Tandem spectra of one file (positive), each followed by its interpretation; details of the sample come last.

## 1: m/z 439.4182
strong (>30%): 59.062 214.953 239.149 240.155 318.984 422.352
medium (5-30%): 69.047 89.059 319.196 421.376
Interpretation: By mass alone: 89.059 C4H9O2+. Often a marker: 89.059 (polyethylene glycol unit); isomers are possible. No confident formula. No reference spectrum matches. RT = 3.5 min

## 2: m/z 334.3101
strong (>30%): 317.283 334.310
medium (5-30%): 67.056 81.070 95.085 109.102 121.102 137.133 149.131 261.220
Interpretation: Ion formula probably C22H40NO+. This scan alone may not settle the call. (p = 0.85). RT = 3.5 min.
Assigned peaks: 81.070 C6H9+; 95.085 C7H11+; 121.102 C9H13+; 137.133 C10H17+ loss of C12H23NO; 317.283 C22H37O+ loss of NH3; 334.310 precursor

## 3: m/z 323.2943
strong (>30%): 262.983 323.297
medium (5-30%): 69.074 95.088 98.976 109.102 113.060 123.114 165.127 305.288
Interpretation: By mass alone: 113.060 C6H9O2+, 109.102 C8H13+. No confident formula. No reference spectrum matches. RT = 3.5 min

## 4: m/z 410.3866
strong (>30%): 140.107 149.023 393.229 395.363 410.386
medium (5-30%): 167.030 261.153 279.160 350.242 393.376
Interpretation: No confident formula. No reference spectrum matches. RT = 3.5 min

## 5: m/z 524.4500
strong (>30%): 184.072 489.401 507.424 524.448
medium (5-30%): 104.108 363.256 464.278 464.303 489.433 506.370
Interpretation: Mass differences fit NH3 to 507.424. By mass alone: 104.108 C5H14NO+. Often a marker: 104.108 (choline); isomers are possible. No confident formula. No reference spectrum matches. RT = 3.6 min

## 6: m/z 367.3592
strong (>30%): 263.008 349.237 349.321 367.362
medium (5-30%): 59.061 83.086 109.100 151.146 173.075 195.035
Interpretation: By mass alone: 109.100 C8H13+, 83.086 C6H11+, 59.061 C2H7N2+. No confident formula. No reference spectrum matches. RT = 3.5 min

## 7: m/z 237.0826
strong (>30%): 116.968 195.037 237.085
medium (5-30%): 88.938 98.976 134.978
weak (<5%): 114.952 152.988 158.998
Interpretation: Reads as calcium adduct ion (CaC8H21O3S+). (p = 0.93). RT = 3.6 min

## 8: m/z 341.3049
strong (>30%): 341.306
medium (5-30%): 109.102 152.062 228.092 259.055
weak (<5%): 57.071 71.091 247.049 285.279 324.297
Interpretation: Ion formula probably C21H41O3+. RT = 3.6 min

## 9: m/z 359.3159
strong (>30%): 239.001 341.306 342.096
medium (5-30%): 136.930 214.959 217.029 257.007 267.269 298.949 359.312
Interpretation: A weak lead: MG 18:0, C21H42O4, [M+H]+. Much of the strong signal is not assigned to this ion. RT = 3.6 min

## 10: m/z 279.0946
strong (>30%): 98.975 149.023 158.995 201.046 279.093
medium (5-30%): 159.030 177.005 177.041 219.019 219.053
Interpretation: The ion is C18H16OP+. Much of the strong signal is not assigned to this ion. RT = 3.6 min

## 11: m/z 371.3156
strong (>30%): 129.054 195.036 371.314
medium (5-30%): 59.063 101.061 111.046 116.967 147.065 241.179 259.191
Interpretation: Tentatively Di(2-ethylhexyl) adipate, CCCCC(CC)COC(=O)CCCCC(=O)OCC(CC)CCCC (C22H42O4, [M+H]+). (p = 0.53). RT = 3.6 min.
Structure candidates for C22H42O4 [M+H]+, most likely first: Di(2-ethylhexyl) adipate, CCCCC(CC)COC(=O)CCCCC(=O)OCC(CC)CCCC (53%); Dioctyl adipate, CCCCCCCCOC(=O)CCCCC(=O)OCCCCCCCC (5%); other (42%)
Assigned peaks: 101.061 C5H9O2+; 129.054 C6H9O3+; 147.065 C6H11O4+; 241.179 C14H25O3+ loss of C8H18O; 259.191 C14H27O4+ loss of C8H16; 371.314 precursor

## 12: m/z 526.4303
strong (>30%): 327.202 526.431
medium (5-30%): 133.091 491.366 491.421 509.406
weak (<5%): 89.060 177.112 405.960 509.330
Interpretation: Mass differences fit NH3 to 509.406. By mass alone: 89.060 C4H9O2+. No confident formula. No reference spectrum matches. RT = 3.4 min

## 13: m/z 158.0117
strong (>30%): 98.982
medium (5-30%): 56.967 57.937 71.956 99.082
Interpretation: Reads as inorganic or metal-containing ion. (p = 0.80). RT = 3.6 min

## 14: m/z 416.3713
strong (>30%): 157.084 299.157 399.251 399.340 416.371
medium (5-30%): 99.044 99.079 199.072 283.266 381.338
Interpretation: No confident formula. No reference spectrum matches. RT = 3.6 min

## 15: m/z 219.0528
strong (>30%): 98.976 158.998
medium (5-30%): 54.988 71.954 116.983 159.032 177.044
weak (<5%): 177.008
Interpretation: Reads as metal adduct ion. (p = 0.60). RT = 3.6 min

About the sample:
Species: Mus musculus
Material: Plasma
Genotype: db/db diabetic
Method: positive ion mode
Health: diabetic
Study: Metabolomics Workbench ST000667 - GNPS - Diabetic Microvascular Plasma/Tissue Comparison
